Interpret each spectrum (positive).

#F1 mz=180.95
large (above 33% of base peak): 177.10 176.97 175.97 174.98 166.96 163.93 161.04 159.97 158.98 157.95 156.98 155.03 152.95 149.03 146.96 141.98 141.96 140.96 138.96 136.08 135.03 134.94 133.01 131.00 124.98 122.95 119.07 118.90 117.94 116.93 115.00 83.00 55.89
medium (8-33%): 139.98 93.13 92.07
Likely inorganic or metal-containing ion. Elutes at 526 s.

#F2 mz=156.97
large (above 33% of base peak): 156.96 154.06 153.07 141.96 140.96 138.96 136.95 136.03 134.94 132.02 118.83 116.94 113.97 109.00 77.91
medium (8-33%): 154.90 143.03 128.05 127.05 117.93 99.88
Likely inorganic or metal-containing ion. Elutes at 528 s.

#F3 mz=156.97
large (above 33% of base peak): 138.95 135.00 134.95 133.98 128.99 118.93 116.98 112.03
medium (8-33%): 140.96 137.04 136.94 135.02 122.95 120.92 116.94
Likely inorganic or metal-containing ion. Elutes at 532 s.

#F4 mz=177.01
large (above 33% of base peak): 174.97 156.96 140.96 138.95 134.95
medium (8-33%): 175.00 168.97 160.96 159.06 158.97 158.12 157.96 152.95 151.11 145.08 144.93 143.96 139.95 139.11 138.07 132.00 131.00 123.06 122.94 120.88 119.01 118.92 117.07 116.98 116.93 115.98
Likely inorganic or metal-containing ion. Elutes at 534 s.

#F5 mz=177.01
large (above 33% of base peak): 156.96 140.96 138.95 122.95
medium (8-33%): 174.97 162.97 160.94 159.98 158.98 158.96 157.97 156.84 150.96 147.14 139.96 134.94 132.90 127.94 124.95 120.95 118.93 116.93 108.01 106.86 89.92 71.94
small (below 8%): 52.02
Likely inorganic or metal-containing ion. Elutes at 540 s.

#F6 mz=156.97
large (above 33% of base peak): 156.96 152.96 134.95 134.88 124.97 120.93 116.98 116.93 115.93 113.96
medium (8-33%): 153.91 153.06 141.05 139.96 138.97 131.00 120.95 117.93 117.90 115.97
Likely inorganic or metal-containing ion. Elutes at 541 s.

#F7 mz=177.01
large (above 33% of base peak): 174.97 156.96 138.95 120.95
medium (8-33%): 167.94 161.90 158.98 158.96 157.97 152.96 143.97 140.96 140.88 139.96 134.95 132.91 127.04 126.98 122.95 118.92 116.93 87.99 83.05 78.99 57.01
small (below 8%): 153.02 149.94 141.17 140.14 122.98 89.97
Likely inorganic or metal-containing ion. Elutes at 541 s.

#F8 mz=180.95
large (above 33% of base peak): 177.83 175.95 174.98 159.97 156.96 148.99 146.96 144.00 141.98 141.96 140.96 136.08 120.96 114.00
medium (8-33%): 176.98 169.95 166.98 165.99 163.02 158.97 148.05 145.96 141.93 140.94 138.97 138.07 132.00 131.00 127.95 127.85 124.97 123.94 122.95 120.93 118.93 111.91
Likely inorganic or metal-containing ion. Elutes at 557 s.

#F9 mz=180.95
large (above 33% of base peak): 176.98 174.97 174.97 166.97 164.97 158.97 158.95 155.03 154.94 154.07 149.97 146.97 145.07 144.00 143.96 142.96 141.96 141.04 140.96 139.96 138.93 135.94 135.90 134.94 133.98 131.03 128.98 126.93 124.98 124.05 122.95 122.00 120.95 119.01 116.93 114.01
Likely inorganic or metal-containing ion. Elutes at 562 s.

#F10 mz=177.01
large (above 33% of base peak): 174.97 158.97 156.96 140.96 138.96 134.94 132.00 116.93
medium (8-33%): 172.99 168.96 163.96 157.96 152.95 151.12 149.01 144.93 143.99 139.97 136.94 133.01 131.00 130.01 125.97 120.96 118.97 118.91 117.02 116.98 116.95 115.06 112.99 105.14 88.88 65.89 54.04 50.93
Likely inorganic or metal-containing ion. Elutes at 563 s.

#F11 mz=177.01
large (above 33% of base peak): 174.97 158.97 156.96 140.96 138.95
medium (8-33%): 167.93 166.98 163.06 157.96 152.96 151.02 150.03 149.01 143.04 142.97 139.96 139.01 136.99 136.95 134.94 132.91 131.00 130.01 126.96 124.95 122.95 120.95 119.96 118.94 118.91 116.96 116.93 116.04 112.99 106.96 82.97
Likely inorganic or metal-containing ion. Elutes at 566 s.

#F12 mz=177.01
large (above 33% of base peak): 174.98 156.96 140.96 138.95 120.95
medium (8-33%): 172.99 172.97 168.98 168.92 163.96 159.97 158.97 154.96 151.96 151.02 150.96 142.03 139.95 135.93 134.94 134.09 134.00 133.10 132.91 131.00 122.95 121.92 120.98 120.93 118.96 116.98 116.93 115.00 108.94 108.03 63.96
Likely inorganic or metal-containing ion. Elutes at 567 s.

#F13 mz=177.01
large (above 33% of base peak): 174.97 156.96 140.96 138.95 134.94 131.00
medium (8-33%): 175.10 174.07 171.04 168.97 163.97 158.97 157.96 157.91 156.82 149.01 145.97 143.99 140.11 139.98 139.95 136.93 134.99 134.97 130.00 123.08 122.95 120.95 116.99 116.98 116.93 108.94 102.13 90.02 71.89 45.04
Likely inorganic or metal-containing ion. Elutes at 569 s.

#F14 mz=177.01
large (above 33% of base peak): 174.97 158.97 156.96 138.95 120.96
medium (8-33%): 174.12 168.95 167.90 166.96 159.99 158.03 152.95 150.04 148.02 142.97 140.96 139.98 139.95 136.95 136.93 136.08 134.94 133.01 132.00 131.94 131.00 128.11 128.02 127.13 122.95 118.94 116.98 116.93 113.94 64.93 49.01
Likely inorganic or metal-containing ion. Elutes at 574 s.

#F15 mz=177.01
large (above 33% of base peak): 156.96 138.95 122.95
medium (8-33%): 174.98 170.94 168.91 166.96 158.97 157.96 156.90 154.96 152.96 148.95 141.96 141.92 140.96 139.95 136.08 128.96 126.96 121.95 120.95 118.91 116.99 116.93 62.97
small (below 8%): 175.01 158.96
Likely inorganic or metal-containing ion. Elutes at 583 s.

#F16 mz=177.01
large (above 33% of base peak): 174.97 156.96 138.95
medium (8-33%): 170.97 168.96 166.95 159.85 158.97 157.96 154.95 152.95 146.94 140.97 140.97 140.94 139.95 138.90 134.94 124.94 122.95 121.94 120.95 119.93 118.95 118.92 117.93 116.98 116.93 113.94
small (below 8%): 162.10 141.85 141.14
Likely inorganic or metal-containing ion. Elutes at 587 s.

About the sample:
Organism: Homo sapiens
Instrument: maXis
Study design: Sputum samples from cystic fibrosis patients were collected at a clinic and extracted with organic solvents. The study profiles metabolites in sputum by HPLC-MS, with extracted versus stored sample sets apparently compared.
Preparation in this study: Sputum collected in liquid nitrogen dewar; extracted with ethyl acetate and methanol; 1 hour HPLC run on maXis QTOF.
Clinical group: cystic fibrosis
Material: sputum
Method: maXis, HPLC 1 hour
Dataset: HPLC CF Sputa Ex v St May 2014 maxis
Accession: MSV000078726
